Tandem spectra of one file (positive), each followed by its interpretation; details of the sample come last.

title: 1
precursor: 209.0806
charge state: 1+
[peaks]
Mz 59.0494; intensity 22; assignment C3H7O+
Mz 84.9596; intensity 19
Mz 121.0644; intensity 23; assignment C8H9O+
Mz 149.0599; intensity 38; assignment C9H9O2+
Mz 163.0753; intensity 30; assignment C10H11O2+
Mz 177.0545; intensity 65; assignment C10H9O3+
Mz 181.0644; intensity 31
Mz 181.0857; intensity 16; assignment C10H13O3+
Mz 191.0702; intensity 100; assignment C11H11O3+
Mz 209.0806; intensity 29; assignment C11H13O4+ (precursor)
END
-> [M+H]+ of C11H12O4; best candidate, uncertain: Sinapaldehyde, COc1cc(C=CC=O)cc(OC)c1O. (p = 0.57). Retention time: 10.2 min.
Possible structures for C11H12O4 [M+H]+ (probability): Sinapaldehyde, COc1cc(C=CC=O)cc(OC)c1O: 0.57; something else: 0.43

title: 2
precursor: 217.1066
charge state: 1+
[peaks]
Mz 69.0698; intensity 12; assignment C5H9+
Mz 83.0488; intensity 20; assignment C5H7O+
Mz 101.0594; intensity 6; assignment C5H9O2+
Mz 111.0438; intensity 41; assignment C6H7O2+
Mz 129.0697; intensity 6
Mz 155.0700; intensity 86; assignment C8H11O3+
Mz 157.0660; intensity 11
Mz 173.0806; intensity 68; assignment C8H13O4+
Mz 185.0588; intensity 7
Mz 217.1052; intensity 100; assignment C10H17O5+ (precursor)
END
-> [M+H]+ of C10H16O5; best candidate, uncertain: Lactone G (AA-DEG), O=C1CCCCC(=O)OCCOCCO1. (p = 0.65). Retention time: 10.2 min.
Possible structures (probability): Lactone G (AA-DEG), O=C1CCCCC(=O)OCCOCCO1 as [M+H]+: 0.65; bis(2-hydroxyethyl) hexanedioate, O=C(CCCCC(=O)OCCO)OCCO as [M+H-H2O]+: 0.07; 6-[2-(2-hydroxyethoxy)ethoxy]-6-oxohexanoic acid, O=C(O)CCCCC(=O)OCCOCCO as [M+H-H2O]+: 0.06; something else: 0.22

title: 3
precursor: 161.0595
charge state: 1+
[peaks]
Mz 103.0541; intensity 5; assignment C8H7+
Mz 105.0699; intensity 4
Mz 118.0411; intensity 6
Mz 131.0490; intensity 14; assignment C9H7O+
Mz 133.0646; intensity 100; assignment C9H9O+
Mz 134.0680; intensity 8
Mz 161.0595; intensity 47
END
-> Best ion formula, uncertain: C10H9O2+. This scan alone may not settle the call. (p = 0.67). Retention time: 10.3 min.

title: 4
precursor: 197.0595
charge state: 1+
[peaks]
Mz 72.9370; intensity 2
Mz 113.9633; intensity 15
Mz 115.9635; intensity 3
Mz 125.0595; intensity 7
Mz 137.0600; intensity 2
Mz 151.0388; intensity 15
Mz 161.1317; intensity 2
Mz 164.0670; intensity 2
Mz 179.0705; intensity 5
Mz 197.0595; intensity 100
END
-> Best ion formula, uncertain: C13H9O2+. Possibly formed in the source. Retention time: 10.3 min.

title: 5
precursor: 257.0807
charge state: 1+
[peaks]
Mz 137.0232; intensity 29; assignment C7H5O3+
Mz 147.0440; intensity 19; assignment C9H7O2+
Mz 179.0333; intensity 15; assignment C9H7O4+
Mz 183.0802; intensity 35; assignment C13H11O+
Mz 197.0595; intensity 11; assignment C13H9O2+
Mz 211.0750; intensity 16; assignment C14H11O2+
Mz 225.0537; intensity 11; assignment C14H9O3+
Mz 229.0859; intensity 14; assignment C14H13O3+
Mz 239.0702; intensity 25; assignment C15H11O3+
Mz 257.0805; intensity 100; assignment C15H13O4+ (precursor)
END
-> C15H13O4+; most likely C15H12O4 as [M+H]+. No structure assigned. (p = 0.84). Retention time: 10.4 min.

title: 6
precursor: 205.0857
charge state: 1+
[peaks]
Mz 107.0853; intensity 7; assignment C8H11+
Mz 123.1170; intensity 5
Mz 135.1169; intensity 8
Mz 148.1195; intensity 9
Mz 149.0232; intensity 100; assignment C8H5O3+
Mz 149.1324; intensity 5
Mz 173.0608; intensity 7; assignment C11H9O2+
Mz 187.0388; intensity 9
Mz 190.0625; intensity 7
Mz 205.0853; intensity 83; assignment C12H13O3+ (precursor)
END
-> Best ion formula, uncertain: C12H13O3+. (p = 0.78). Retention time: 10.4 min.

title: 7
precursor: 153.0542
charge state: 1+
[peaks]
Mz 67.0543; intensity 3; assignment C5H7+
Mz 73.0647; intensity 5
Mz 89.0596; intensity 3
Mz 95.0489; intensity 4; assignment C6H7O+
Mz 123.0438; intensity 48; assignment C7H7O2+
Mz 124.0473; intensity 3
Mz 125.0596; intensity 7; assignment C7H9O2+
Mz 139.0388; intensity 11; assignment C7H7O3+
Mz 151.0501; intensity 4
Mz 153.0544; intensity 100
END
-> C8H9O3+; most likely C8H8O3 as [M+H]+. No structure assigned. (p = 0.79). Retention time: 10.4 min.

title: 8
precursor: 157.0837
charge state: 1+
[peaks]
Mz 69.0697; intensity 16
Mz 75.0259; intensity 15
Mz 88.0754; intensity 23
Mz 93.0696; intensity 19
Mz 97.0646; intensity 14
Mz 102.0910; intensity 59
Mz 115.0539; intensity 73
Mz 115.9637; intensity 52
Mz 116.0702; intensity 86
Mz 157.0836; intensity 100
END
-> Best ion formula, uncertain: C6H14NaO3+. Much of the strong signal is not assigned to this ion. Retention time: 10.4 min.

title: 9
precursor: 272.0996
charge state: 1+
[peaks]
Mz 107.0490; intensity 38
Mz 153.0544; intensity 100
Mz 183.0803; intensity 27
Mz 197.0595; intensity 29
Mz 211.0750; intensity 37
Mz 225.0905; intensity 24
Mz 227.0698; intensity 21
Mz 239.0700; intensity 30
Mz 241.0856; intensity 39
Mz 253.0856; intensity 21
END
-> Probably not a sample metabolite as such: calcium adduct ion, CaC11H22NO2S+. (p = 0.57). Retention time: 10.4 min.

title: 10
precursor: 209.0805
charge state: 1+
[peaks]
Mz 55.0181; intensity 11; assignment C3H3O+
Mz 84.9595; intensity 14
Mz 149.0597; intensity 18; assignment C9H9O2+
Mz 153.0544; intensity 24; assignment C8H9O3+
Mz 163.0753; intensity 19; assignment C10H11O2+
Mz 168.0778; intensity 100
Mz 177.0542; intensity 27; assignment C10H9O3+
Mz 191.0699; intensity 51; assignment C11H11O3+
Mz 194.0930; intensity 28
Mz 209.0809; intensity 20; assignment C11H13O4+ (precursor)
END
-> Tentatively Sinapaldehyde, COc1cc(C=CC=O)cc(OC)c1O or a related isomer (C11H12O4, [M+H]+). (p = 0.69). Retention time: 10.4 min.
Possible structures for C11H12O4 [M+H]+ (probability): Sinapaldehyde, COc1cc(C=CC=O)cc(OC)c1O: 0.36; something else: 0.64

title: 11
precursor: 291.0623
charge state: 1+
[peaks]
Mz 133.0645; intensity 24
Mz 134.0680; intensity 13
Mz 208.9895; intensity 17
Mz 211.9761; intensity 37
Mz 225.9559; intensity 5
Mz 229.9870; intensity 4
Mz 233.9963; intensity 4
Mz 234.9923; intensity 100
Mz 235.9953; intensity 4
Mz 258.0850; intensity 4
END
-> Composition C16H12NaO4+; not identified further. Another ion of the same compound would help confirm this. Much of the strong signal is not assigned to this ion. Retention time: 10.4 min.

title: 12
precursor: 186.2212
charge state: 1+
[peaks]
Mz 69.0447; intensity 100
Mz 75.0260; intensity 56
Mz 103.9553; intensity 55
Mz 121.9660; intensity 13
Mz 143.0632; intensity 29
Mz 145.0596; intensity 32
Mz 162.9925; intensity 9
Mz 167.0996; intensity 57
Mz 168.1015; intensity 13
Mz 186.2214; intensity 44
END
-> Best ion formula, uncertain: C12H28N+. This scan alone may not settle the call. Much of the strong signal is not assigned to this ion. Retention time: 10.4 min.

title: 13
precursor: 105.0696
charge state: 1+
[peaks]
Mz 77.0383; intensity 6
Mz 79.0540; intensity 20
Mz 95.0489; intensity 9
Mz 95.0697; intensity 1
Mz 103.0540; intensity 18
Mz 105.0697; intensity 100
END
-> Composition C8H9+; not identified further. Retention time: 10.4 min.

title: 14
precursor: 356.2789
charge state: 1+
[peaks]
Mz 75.0257; intensity 3
Mz 118.0776; intensity 13
Mz 133.0641; intensity 4; assignment C9H9O+
Mz 135.0798; intensity 4; assignment C9H11O+
Mz 160.1254; intensity 3
Mz 161.0956; intensity 100; assignment C11H13O+
Mz 176.1193; intensity 31
Mz 177.0907; intensity 40; assignment C11H13O2+
Mz 249.1842; intensity 81
Mz 250.1871; intensity 5
END
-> [M+NH4]+ of C20H34O4; best candidate, uncertain: 1,4-bis(2-tert-butylperoxypropan-2-yl)benzene, CC(C)(C)OOC(C)(C)c1ccc(C(C)(C)OOC(C)(C)C)cc1. (p = 0.57). Retention time: 10.5 min.
Possible structures for C20H34O4 [M+NH4]+ (probability): 1,4-bis(2-tert-butylperoxypropan-2-yl)benzene, CC(C)(C)OOC(C)(C)c1ccc(C(C)(C)OOC(C)(C)C)cc1: 0.57; something else: 0.43

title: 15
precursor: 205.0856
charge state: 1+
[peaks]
Mz 57.0699; intensity 8; assignment C4H9+
Mz 87.0438; intensity 7; assignment C4H7O2+
Mz 99.1266; intensity 4
Mz 109.1010; intensity 4
Mz 113.9635; intensity 31
Mz 139.9769; intensity 4
Mz 140.8604; intensity 4
Mz 149.0231; intensity 100; assignment C8H5O3+
Mz 150.0265; intensity 7
Mz 191.0337; intensity 6
END
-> [M+H-H2O]+ of C12H14O4, probably Monobutyl phthalate, CCCCOC(=O)c1ccccc1C(=O)O. (p = 0.72). Retention time: 10.5 min.
Possible structures for C12H14O4 [M+H-H2O]+ (probability): Monobutyl phthalate, CCCCOC(=O)c1ccccc1C(=O)O: 0.72; something else: 0.28

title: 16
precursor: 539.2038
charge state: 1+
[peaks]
Mz 107.0492; intensity 50; assignment C7H7O+
Mz 123.0439; intensity 37; assignment C7H7O2+
Mz 177.0549; intensity 34; assignment C10H9O3+
Mz 193.0491; intensity 49; assignment C10H9O4+
Mz 213.0907; intensity 29; assignment C14H13O2+
Mz 241.0856; intensity 30; assignment C15H13O3+
Mz 253.0858; intensity 100; assignment C16H13O3+
Mz 265.0515; intensity 34; assignment C16H9O4+
Mz 267.1000; intensity 54; assignment C17H15O3+
Mz 273.1123; intensity 50; assignment C16H17O4+
END
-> C33H31O7+; most likely C33H30O7 as [M+H]+. No structure assigned. (p = 0.82). Retention time: 10.5 min.

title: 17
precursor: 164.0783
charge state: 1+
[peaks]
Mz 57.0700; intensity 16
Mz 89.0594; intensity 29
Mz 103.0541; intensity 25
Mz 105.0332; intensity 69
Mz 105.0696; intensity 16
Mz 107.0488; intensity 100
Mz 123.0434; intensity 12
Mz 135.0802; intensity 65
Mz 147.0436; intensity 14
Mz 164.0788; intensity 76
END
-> Best ion formula, uncertain: C10H11O2+. The selected precursor is its M+1 isotope peak. (p = 0.89). Retention time: 10.5 min.

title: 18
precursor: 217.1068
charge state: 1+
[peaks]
Mz 55.0544; intensity 5; assignment C4H7+
Mz 69.0697; intensity 15; assignment C5H9+
Mz 83.0488; intensity 19; assignment C5H7O+
Mz 101.0591; intensity 7; assignment C5H9O2+
Mz 111.0438; intensity 46; assignment C6H7O2+
Mz 111.1167; intensity 6; assignment C8H15+
Mz 155.0700; intensity 100; assignment C8H11O3+
Mz 173.0804; intensity 73; assignment C8H13O4+
Mz 199.0971; intensity 6; assignment C10H15O4+
Mz 217.1051; intensity 83; assignment C10H17O5+ (precursor)
END
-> [M+H]+ of C10H16O5; best candidate, uncertain: Lactone G (AA-DEG), O=C1CCCCC(=O)OCCOCCO1. (p = 0.66). Retention time: 10.6 min.
Possible structures (probability): Lactone G (AA-DEG), O=C1CCCCC(=O)OCCOCCO1 as [M+H]+: 0.66; bis(2-hydroxyethyl) hexanedioate, O=C(CCCCC(=O)OCCO)OCCO as [M+H-H2O]+: 0.07; 6-[2-(2-hydroxyethoxy)ethoxy]-6-oxohexanoic acid, O=C(O)CCCCC(=O)OCCOCCO as [M+H-H2O]+: 0.06; something else: 0.21

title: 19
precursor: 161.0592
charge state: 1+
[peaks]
Mz 75.0260; intensity 16
Mz 92.0526; intensity 9
Mz 103.0535; intensity 3
Mz 105.0699; intensity 4
Mz 118.0317; intensity 21
Mz 118.0403; intensity 5
Mz 131.0490; intensity 14; assignment C9H7O+
Mz 133.0647; intensity 100; assignment C9H9O+
Mz 134.0678; intensity 3
Mz 161.0595; intensity 53; assignment C10H9O2+ (precursor)
END
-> C10H9O2+; most likely C10H8O2 as [M+H]+. No structure assigned. (p = 0.86). Retention time: 10.6 min.
Possible structures for C10H8O2 [M+H]+ (probability): 4-Methylcoumarin, Cc1cc(=O)oc2ccccc12: 0.22; something else: 0.78

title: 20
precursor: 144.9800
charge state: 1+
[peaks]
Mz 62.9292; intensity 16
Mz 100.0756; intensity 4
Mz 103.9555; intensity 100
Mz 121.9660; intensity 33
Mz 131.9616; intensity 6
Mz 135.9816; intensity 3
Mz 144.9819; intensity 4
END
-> Likely inorganic or metal-containing ion. (p = 0.80). Retention time: 10.7 min.

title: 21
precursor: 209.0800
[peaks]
Mz 55.0179; intensity 11; assignment C3H3O+
Mz 121.0643; intensity 13; assignment C8H9O+
Mz 145.0283; intensity 14; assignment C9H5O2+
Mz 149.0594; intensity 27; assignment C9H9O2+
Mz 153.0543; intensity 14; assignment C8H9O3+
Mz 163.0750; intensity 20; assignment C10H11O2+
Mz 177.0544; intensity 60; assignment C10H9O3+
Mz 181.0854; intensity 16; assignment C10H13O3+
Mz 191.0699; intensity 100; assignment C11H11O3+
Mz 209.0808; intensity 59; assignment C11H13O4+ (precursor)
END
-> [M+H]+ of C11H12O4; best candidate, uncertain: Sinapaldehyde, COc1cc(C=CC=O)cc(OC)c1O. Likely class: Phenols. (p = 0.59). Retention time: 10.7 min.
Possible structures for C11H12O4 [M+H]+ (probability): Sinapaldehyde, COc1cc(C=CC=O)cc(OC)c1O: 0.59; something else: 0.41

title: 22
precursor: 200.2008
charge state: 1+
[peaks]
Mz 69.0698; intensity 24; assignment C5H9+
Mz 74.0962; intensity 30; assignment C4H12N+
Mz 95.0855; intensity 8; assignment C7H11+
Mz 96.9609; intensity 7
Mz 100.0757; intensity 7; assignment C5H10NO+
Mz 117.9595; intensity 29
Mz 128.9510; intensity 7
Mz 137.9642; intensity 22
Mz 158.1542; intensity 9; assignment C9H20NO+
Mz 200.2005; intensity 100; assignment C12H26NO+ (precursor)
END
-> C12H26NO+; most likely C12H25NO as [M+H]+. No structure assigned. (p = 0.73). Retention time: 10.7 min.
Possible structures for C12H25NO [M+H]+ (probability): N,N-diethyloctanamide, CCCCCCCC(=O)N(CC)CC: 0.10; Dodecanamide, CCCCCCCCCCCC(N)=O: 0.05; something else: 0.85

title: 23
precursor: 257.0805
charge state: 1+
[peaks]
Mz 137.0232; intensity 42; assignment C7H5O3+
Mz 147.0437; intensity 21; assignment C9H7O2+
Mz 179.0334; intensity 36; assignment C9H7O4+
Mz 183.0800; intensity 18; assignment C13H11O+
Mz 197.0601; intensity 21; assignment C13H9O2+
Mz 227.0698; intensity 32; assignment C14H11O3+
Mz 229.0863; intensity 17; assignment C14H13O3+
Mz 239.0699; intensity 25; assignment C15H11O3+
Mz 241.0495; intensity 30; assignment C14H9O4+
Mz 257.0804; intensity 100; assignment C15H13O4+ (precursor)
END
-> C15H13O4+; most likely C15H12O4 as [M+H]+. No structure assigned. (p = 0.83). Retention time: 10.7 min.

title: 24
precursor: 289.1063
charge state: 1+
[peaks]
Mz 105.0696; intensity 9; assignment C8H9+
Mz 133.0646; intensity 100; assignment C9H9O+
Mz 134.0679; intensity 10
Mz 161.0959; intensity 12; assignment C11H13O+
Mz 167.0703; intensity 6; assignment C9H11O3+
Mz 168.0736; intensity 8
Mz 183.0801; intensity 10; assignment C13H11O+
Mz 194.0887; intensity 9
Mz 239.0702; intensity 15; assignment C15H11O3+
Mz 257.0802; intensity 27; assignment C15H13O4+
END
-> C16H17O5+; most likely C16H16O5 as [M+H]+. No structure assigned. This scan alone may not settle the call. (p = 0.83). Retention time: 10.7 min.

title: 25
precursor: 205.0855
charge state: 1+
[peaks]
Mz 57.0701; intensity 7; assignment C4H9+
Mz 87.0440; intensity 3
Mz 113.9635; intensity 16
Mz 149.0231; intensity 100; assignment C8H5O3+
Mz 150.0268; intensity 5
Mz 168.1370; intensity 3
Mz 175.8547; intensity 4
END
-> [M+H-H2O]+ of C12H14O4, probably Monobutyl phthalate, CCCCOC(=O)c1ccccc1C(=O)O. (p = 0.73). Retention time: 10.7 min.
Possible structures for C12H14O4 [M+H-H2O]+ (probability): Monobutyl phthalate, CCCCOC(=O)c1ccccc1C(=O)O: 0.73; something else: 0.27

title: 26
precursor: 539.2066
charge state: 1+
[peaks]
Mz 107.0490; intensity 36; assignment C7H7O+
Mz 123.0438; intensity 18; assignment C7H7O2+
Mz 161.0596; intensity 25; assignment C10H9O2+
Mz 177.0547; intensity 27; assignment C10H9O3+
Mz 193.0490; intensity 42; assignment C10H9O4+
Mz 229.0861; intensity 8; assignment C14H13O3+
Mz 245.0951; intensity 10; assignment C18H13O+
Mz 253.0854; intensity 100; assignment C16H13O3+
Mz 265.0523; intensity 22; assignment C16H9O4+
Mz 267.1017; intensity 10; assignment C17H15O3+
END
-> C33H31O7+; most likely C33H30O7 as [M+H]+. No structure assigned. This scan alone may not settle the call. (p = 0.79). Retention time: 10.7 min.

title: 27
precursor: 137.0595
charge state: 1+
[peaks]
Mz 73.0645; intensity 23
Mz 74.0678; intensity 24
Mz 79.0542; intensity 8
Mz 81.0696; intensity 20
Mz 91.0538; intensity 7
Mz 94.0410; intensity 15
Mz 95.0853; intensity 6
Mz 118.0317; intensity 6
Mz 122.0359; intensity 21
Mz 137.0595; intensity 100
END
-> Composition C8H9O2+; not identified further. Retention time: 10.8 min.

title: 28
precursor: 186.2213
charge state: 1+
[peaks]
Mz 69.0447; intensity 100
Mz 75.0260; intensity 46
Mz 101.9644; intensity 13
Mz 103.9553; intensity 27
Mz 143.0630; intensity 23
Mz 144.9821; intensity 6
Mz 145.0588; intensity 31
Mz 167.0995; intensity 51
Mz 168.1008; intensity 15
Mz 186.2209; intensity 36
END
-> Best ion formula, uncertain: C12H28N+. This scan alone may not settle the call. Much of the strong signal is not assigned to this ion. Retention time: 10.8 min.

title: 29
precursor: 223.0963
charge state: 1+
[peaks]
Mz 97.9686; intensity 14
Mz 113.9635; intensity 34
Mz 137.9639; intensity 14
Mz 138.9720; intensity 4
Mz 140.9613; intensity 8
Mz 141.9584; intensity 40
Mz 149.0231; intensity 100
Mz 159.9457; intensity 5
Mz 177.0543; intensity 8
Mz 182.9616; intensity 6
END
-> [M+H]+ of C12H14O4; best candidate, uncertain: Diethyl phthalate, CCOC(=O)c1ccccc1C(=O)OCC. Retention time: 10.8 min.

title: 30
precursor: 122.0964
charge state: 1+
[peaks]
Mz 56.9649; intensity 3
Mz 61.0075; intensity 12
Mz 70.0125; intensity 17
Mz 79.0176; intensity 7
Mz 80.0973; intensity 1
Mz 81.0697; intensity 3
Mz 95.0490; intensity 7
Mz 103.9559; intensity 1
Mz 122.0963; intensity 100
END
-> Best ion formula, uncertain: C8H12N+. Another ion of the same compound would help confirm this. Retention time: 10.8 min.

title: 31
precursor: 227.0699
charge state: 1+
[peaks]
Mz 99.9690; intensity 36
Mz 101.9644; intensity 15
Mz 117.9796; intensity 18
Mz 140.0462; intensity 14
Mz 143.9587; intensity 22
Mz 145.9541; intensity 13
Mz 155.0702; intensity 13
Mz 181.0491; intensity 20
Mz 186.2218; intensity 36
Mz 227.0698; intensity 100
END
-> Best ion formula, uncertain: C14H11O3+. This scan alone may not settle the call. Much of the strong signal is not assigned to this ion. Retention time: 10.9 min.

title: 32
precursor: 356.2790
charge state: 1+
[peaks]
Mz 118.0775; intensity 18
Mz 160.1245; intensity 5
Mz 161.0960; intensity 98; assignment C11H13O+
Mz 162.0994; intensity 4
Mz 175.1112; intensity 5; assignment C12H15O+
Mz 176.1191; intensity 38
Mz 177.0908; intensity 40; assignment C11H13O2+
Mz 249.1842; intensity 100
Mz 249.2086; intensity 4
Mz 250.1871; intensity 4
END
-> Best ion formula, uncertain: C20H38NO4+. (p = 0.78). Retention time: 10.9 min.

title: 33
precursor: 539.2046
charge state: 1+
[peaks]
Mz 107.0489; intensity 23; assignment C7H7O+
Mz 119.0493; intensity 11; assignment C8H7O+
Mz 153.0549; intensity 35; assignment C8H9O3+
Mz 177.0547; intensity 12; assignment C10H9O3+
Mz 193.0496; intensity 32; assignment C10H9O4+
Mz 213.0912; intensity 10; assignment C14H13O2+
Mz 229.0868; intensity 10; assignment C14H13O3+
Mz 241.0857; intensity 11; assignment C15H13O3+
Mz 253.0857; intensity 100; assignment C16H13O3+
Mz 273.1122; intensity 36; assignment C16H17O4+
END
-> C33H31O7+; most likely C33H30O7 as [M+H]+. No structure assigned. (p = 0.83). Retention time: 10.9 min.

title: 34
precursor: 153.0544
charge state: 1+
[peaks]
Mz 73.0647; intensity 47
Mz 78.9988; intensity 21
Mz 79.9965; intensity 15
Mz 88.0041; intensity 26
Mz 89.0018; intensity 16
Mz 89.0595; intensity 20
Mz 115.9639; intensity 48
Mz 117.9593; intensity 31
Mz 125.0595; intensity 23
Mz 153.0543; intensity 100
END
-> Best ion formula, uncertain: C8H9O3+. Retention time: 10.9 min.

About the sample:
Organisms in the study include: Bacteria, Fungi
MS platform: Q Exactive Plus
Preparation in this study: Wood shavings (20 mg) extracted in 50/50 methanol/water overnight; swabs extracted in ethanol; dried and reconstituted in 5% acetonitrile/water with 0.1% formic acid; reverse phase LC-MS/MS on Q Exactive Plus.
Extract: 50% methanol soak
Material: wood shavings extract
Method: reverse phase LC-MS/MS, Q Exactive Plus
Title: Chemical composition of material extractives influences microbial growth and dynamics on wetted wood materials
Keywords: metabolomics, built environment, wood
MassIVE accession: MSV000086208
